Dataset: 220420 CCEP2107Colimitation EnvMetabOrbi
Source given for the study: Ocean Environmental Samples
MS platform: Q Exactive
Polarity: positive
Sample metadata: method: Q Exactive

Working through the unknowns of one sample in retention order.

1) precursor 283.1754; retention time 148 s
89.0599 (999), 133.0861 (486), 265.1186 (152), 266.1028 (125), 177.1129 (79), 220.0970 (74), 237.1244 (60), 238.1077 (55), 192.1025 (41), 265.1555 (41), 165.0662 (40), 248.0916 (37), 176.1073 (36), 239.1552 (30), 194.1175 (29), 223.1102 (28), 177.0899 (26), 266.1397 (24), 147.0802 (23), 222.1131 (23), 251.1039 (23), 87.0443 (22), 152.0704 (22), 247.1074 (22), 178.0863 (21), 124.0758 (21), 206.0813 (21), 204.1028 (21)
Ion C12H27O7+, likely [M+H]+ of C12H26O7; structure open. A better scan would help confirm this.
Ranked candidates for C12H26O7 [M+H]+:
  Hexaethylene glycol, OCCOCCOCCOCCOCCOCCO (11%)
  something else (89%)
Fragment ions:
  89.0599 C4H9O2+
  133.0861 C6H13O3+
  177.1129 C8H17O4+

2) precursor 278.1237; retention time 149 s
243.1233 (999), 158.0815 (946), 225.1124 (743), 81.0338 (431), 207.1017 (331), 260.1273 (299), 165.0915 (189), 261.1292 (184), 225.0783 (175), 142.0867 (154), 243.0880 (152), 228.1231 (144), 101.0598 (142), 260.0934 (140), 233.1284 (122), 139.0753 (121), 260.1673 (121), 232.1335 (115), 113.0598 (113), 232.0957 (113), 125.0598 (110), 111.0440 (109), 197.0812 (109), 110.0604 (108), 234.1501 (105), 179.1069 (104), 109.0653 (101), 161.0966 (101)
Ion formula C11H20NO7+; adduct and structure open. A better scan would help confirm this.

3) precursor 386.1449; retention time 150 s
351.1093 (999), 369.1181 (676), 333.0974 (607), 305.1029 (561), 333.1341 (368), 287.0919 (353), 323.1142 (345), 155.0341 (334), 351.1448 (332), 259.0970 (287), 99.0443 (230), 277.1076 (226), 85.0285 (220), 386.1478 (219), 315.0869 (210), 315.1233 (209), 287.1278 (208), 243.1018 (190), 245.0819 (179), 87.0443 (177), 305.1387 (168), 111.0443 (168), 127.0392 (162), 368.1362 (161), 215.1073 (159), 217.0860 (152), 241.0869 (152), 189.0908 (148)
Ion C17H24NO9+, likely [M+NH4]+ of C17H20O9; structure open.
Fragment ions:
  85.0285 C4H5O2+
  87.0443 C4H7O2+
  99.0443 C5H7O2+
  111.0443 C6H7O2+
  127.0392 C6H7O3+
  155.0341 C7H7O4+
  189.0908 C12H13O2+
  215.1073 C14H15O2+
  217.0860 C13H13O3+
  241.0869 C15H13O3+
  243.1018 C15H15O3+
  245.0819 C14H13O4+
  259.0970 C15H15O4+
  277.1076 C15H17O5+
  287.0919 C16H15O5+
  305.1029 C16H17O6+
  315.0869 C17H15O6+
  333.0974 C17H17O7+
  369.1181 C17H21O9+
  386.1478 C17H24NO9+ precursor

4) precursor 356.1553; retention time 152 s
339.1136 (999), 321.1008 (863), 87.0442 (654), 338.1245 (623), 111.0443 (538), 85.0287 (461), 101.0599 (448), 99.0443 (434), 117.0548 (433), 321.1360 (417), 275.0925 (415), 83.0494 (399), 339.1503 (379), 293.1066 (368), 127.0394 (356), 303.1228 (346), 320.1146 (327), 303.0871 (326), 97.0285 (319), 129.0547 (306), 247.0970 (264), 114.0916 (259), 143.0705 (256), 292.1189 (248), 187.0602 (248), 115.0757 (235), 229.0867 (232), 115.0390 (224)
Ion formula C13H26NO10+; adduct and structure open. A better scan would help confirm this.

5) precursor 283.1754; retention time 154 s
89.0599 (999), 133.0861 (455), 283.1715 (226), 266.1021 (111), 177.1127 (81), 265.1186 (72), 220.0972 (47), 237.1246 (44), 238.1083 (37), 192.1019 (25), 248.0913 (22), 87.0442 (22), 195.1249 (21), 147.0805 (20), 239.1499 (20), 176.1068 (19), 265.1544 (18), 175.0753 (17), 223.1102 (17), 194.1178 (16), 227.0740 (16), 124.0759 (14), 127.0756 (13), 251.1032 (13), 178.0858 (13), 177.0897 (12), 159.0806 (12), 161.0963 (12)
[M+H]+ of C12H26O7, probably Hexaethylene glycol, OCCOCCOCCOCCOCCOCCO.
Ranked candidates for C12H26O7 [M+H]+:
  Hexaethylene glycol, OCCOCCOCCOCCOCCOCCO (83%)
  something else (17%)
Fragment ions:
  89.0599 C4H9O2+ from *CCOCCO
  133.0861 C6H13O3+ from *CCOCCOCCO
  177.1127 C8H17O4+ from *CCOCCOCCOCCO

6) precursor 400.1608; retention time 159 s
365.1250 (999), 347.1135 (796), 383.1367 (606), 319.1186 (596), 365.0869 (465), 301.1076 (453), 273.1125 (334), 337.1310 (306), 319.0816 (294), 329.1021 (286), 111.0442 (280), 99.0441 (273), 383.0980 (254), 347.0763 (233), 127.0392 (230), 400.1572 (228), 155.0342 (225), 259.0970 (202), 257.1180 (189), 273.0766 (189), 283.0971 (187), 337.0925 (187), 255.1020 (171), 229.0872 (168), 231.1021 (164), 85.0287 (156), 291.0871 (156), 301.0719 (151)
Ion C18H26NO9+, likely [M+NH4]+ of C18H22O9; structure open.
Fragment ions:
  85.0287 C4H5O2+
  99.0441 C5H7O2+
  111.0442 C6H7O2+
  127.0392 C6H7O3+
  155.0342 C7H7O4+
  231.1021 C14H15O3+
  255.1020 C16H15O3+
  257.1180 C16H17O3+
  259.0970 C15H15O4+
  273.0766 C15H13O5+
  273.1125 C16H17O4+
  283.0971 C17H15O4+
  291.0871 C15H15O6+
  301.0719 C16H13O6+
  301.1076 C17H17O5+
  319.0816 C16H15O7+
  319.1186 C17H19O6+
  329.1021 C18H17O6+
  337.0925 C16H17O8+
  347.1135 C18H19O7+
  400.1572 C18H26NO9+ precursor

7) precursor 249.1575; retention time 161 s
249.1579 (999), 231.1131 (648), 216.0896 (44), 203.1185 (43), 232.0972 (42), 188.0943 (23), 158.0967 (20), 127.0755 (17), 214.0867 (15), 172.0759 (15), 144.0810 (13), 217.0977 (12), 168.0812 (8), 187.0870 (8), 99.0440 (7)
Ion formula C12H22N2NaO2+; adduct and structure open. This ion alone may not settle the call.

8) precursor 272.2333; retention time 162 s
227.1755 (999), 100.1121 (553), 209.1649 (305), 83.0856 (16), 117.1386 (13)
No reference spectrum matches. Formula candidates: C14H30N3O2+ (100% of fragment height). If right, neutral C14H29N3O2, [M+H]+. Assuming C14H30N3O2+: fragment formulas: 227.1755 C12H23N2O2+, 209.1649 C12H21N2O+, 100.1121 C6H14N+. Losses from the precursor: C2H7N to 227.1755.

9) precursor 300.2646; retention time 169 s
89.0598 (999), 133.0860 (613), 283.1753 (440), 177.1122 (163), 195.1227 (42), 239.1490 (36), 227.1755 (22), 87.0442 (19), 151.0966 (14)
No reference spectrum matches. No confident formula. By mass alone: 89.0598 C4H9O2+. Often a marker: 89.0598 (polyethylene glycol unit); isomers are possible.

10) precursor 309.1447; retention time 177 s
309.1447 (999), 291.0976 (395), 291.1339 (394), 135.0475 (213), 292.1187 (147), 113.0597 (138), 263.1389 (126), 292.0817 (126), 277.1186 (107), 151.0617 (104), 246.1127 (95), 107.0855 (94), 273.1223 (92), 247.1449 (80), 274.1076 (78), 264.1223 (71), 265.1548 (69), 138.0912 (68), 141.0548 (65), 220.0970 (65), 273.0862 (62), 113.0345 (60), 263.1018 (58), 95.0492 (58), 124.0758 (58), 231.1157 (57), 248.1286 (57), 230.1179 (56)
Ion formula C15H21N2O5+; adduct and structure open.
Fragment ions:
  95.0492 C6H7O+
  107.0855 C8H11+
  113.0345 C4H5N2O2+
  113.0597 C6H9O2+
  124.0758 C7H10NO+
  138.0912 C8H12NO+
  141.0548 C7H9O3+
  220.0970 C12H14NO3+
  230.1179 C14H16NO2+
  246.1127 C14H16NO3+
  247.1449 C14H19N2O2+
  248.1286 C14H18NO3+
  263.1389 C14H19N2O3+
  265.1548 C14H21N2O3+
  274.1076 C15H16NO4+
  277.1186 C14H17N2O4+
  291.1339 C15H19N2O4+
  292.1187 C15H18NO5+
  309.1447 C15H21N2O5+ precursor

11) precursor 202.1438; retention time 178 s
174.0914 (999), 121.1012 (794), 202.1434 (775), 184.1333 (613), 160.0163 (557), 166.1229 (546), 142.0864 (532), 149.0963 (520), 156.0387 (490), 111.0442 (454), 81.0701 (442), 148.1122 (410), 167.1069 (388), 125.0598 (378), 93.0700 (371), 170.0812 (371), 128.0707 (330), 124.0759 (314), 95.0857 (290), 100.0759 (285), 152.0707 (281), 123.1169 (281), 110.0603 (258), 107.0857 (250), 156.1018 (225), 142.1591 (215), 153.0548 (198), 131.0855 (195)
Ion formula C10H20NO3+; adduct and structure open.
Fragment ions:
  81.0701 C6H9+
  93.0700 C7H9+
  95.0857 C7H11+
  100.0759 C5H10NO+
  107.0857 C8H11+
  110.0603 C6H8NO+
  111.0442 C6H7O2+
  121.1012 C9H13+
  123.1169 C9H15+
  124.0759 C7H10NO+
  125.0598 C7H9O2+
  128.0707 C6H10NO2+
  131.0855 C10H11+
  142.0864 C7H12NO2+
  148.1122 C10H14N+
  149.0963 C10H13O+
  156.1018 C8H14NO2+
  166.1229 C10H16NO+
  167.1069 C10H15O2+
  184.1333 C10H18NO2+
  202.1434 C10H20NO3+ precursor

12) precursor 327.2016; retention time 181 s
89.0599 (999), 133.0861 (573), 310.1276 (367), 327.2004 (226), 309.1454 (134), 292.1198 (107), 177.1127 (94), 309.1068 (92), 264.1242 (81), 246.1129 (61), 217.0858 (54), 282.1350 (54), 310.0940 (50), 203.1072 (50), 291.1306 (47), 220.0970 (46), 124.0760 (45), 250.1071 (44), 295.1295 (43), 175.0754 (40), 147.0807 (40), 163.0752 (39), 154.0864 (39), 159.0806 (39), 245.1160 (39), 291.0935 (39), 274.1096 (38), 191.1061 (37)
Tentatively heptaethylene glycol, OCCOCCOCCOCCOCCOCCOCCO or a related isomer (C14H30O8, [M+H]+).
Ranked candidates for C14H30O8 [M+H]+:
  heptaethylene glycol, OCCOCCOCCOCCOCCOCCOCCO (13%)
  something else (87%)
Fragment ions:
  89.0599 C4H9O2+
  133.0861 C6H13O3+
  175.0754 C11H11O2+
  177.1127 C8H17O4+
  327.2004 C14H31O8+ precursor

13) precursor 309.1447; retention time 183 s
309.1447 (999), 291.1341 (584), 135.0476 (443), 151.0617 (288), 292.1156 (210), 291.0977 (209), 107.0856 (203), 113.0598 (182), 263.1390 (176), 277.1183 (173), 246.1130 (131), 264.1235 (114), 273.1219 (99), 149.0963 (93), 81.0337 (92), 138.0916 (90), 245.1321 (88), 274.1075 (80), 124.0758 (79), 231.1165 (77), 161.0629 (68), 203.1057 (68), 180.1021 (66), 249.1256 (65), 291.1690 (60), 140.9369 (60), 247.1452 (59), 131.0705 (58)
Ion formula C15H21N2O5+; adduct and structure open. A better scan would help confirm this.
Fragment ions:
  81.0337 C5H5O+
  107.0856 C8H11+
  113.0598 C6H9O2+
  124.0758 C7H10NO+
  131.0705 C6H11O3+
  138.0916 C8H12NO+
  149.0963 C10H13O+
  180.1021 C10H14NO2+
  246.1130 C14H16NO3+
  247.1452 C14H19N2O2+
  263.1390 C14H19N2O3+
  264.1235 C14H18NO4+
  274.1075 C15H16NO4+
  277.1183 C14H17N2O4+
  291.1341 C15H19N2O4+
  309.1447 C15H21N2O5+ precursor

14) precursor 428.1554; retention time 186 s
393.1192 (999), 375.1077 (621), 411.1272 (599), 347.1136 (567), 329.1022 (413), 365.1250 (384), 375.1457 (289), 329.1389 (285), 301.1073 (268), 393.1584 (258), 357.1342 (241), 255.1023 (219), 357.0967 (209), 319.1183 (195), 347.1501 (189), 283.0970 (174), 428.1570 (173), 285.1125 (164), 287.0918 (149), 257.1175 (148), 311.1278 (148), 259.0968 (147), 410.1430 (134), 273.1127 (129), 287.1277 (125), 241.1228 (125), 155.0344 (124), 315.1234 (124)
Ion C19H26NO10+, likely [M+NH4]+ of C19H22O10; structure open.
Fragment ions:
  155.0344 C7H7O4+
  241.1228 C16H17O2+
  255.1023 C16H15O3+
  257.1175 C16H17O3+
  259.0968 C15H15O4+
  273.1127 C16H17O4+
  283.0970 C17H15O4+
  285.1125 C17H17O4+
  287.0918 C16H15O5+
  287.1277 C17H19O4+
  301.1073 C17H17O5+
  315.1234 C18H19O5+
  319.1183 C17H19O6+
  329.1022 C18H17O6+
  347.1136 C18H19O7+
  357.0967 C19H17O7+
  375.1077 C19H19O8+
  393.1192 C19H21O9+
  428.1570 C19H26NO10+ precursor

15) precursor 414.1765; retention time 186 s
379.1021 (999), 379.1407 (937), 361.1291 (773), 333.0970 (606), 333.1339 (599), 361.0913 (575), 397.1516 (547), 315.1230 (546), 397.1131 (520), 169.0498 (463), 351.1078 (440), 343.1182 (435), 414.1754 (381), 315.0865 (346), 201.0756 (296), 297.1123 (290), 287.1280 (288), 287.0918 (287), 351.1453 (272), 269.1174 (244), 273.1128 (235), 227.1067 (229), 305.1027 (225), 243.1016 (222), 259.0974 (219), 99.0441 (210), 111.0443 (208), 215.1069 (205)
Ion C19H28NO9+, likely [M+NH4]+ of C19H24O9; structure open.
Fragment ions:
  99.0441 C5H7O2+
  111.0443 C6H7O2+
  169.0498 C8H9O4+
  201.0756 C9H13O5+
  215.1069 C14H15O2+
  227.1067 C15H15O2+
  269.1174 C17H17O3+
  273.1128 C16H17O4+
  287.0918 C16H15O5+
  287.1280 C17H19O4+
  297.1123 C18H17O4+
  305.1027 C16H17O6+
  315.0865 C17H15O6+
  315.1230 C18H19O5+
  333.0970 C17H17O7+
  333.1339 C18H21O6+
  343.1182 C19H19O6+
  351.1078 C17H19O8+
  361.1291 C19H21O7+
  414.1754 C19H28NO9+ precursor

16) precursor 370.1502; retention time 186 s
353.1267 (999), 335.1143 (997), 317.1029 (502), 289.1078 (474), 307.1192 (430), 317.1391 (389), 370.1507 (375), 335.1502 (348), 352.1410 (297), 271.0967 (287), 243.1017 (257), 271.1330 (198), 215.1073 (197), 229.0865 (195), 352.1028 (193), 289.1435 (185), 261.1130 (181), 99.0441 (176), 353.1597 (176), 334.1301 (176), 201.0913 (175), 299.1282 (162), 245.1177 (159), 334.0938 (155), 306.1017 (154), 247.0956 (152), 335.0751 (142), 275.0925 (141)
Ion formula C17H24NO8+; adduct and structure open.

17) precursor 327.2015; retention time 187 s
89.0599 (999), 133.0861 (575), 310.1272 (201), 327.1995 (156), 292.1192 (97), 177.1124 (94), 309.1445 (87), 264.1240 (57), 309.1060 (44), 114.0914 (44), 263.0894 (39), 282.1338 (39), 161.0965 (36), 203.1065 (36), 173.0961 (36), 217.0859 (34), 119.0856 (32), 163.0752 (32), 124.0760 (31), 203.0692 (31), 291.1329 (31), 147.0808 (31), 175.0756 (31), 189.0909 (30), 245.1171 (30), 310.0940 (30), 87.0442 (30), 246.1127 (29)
Tentatively heptaethylene glycol, OCCOCCOCCOCCOCCOCCOCCO or a related isomer (C14H30O8, [M+H]+).
Ranked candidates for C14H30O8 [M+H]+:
  heptaethylene glycol, OCCOCCOCCOCCOCCOCCOCCO (14%)
  something else (86%)
Fragment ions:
  89.0599 C4H9O2+
  133.0861 C6H13O3+
  177.1124 C8H17O4+
  327.1995 C14H31O8+ precursor

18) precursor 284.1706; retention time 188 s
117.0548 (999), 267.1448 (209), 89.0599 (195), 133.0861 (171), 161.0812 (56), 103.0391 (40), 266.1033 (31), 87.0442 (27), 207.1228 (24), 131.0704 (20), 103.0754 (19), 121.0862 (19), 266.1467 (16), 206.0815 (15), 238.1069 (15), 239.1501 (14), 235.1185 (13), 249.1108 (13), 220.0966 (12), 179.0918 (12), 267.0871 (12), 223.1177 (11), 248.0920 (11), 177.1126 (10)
Tentatively COC(=O)COCCOCCOCCOCCO (C11H22O7, [M+NH4]+). Likely class: Carboxylic acids and derivatives.
Ranked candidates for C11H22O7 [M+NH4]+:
  COC(=O)COCCOCCOCCOCCO (69%)
  something else (31%)
Fragment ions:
  89.0599 C4H9O2+
  117.0548 C5H9O3+
  133.0861 C6H13O3+
  267.1448 C11H23O7+

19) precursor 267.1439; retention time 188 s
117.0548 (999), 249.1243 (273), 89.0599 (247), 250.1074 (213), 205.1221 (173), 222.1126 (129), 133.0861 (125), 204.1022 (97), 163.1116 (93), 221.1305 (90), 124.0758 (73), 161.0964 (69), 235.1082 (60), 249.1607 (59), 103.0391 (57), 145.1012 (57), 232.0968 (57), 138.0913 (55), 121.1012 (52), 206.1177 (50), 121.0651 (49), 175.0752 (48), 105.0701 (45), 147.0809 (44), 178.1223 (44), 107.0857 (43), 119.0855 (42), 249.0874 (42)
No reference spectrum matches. Formula candidates: C11H23O7+ (37% of fragment height). By mass alone: 138.0913 C8H12NO+, 133.0861 C6H13O3+, 124.0758 C7H10NO+, 117.0548 C5H9O3+, 103.0391 C4H7O3+, 89.0599 C4H9O2+. Often a marker: 89.0599 (polyethylene glycol unit); isomers are possible.
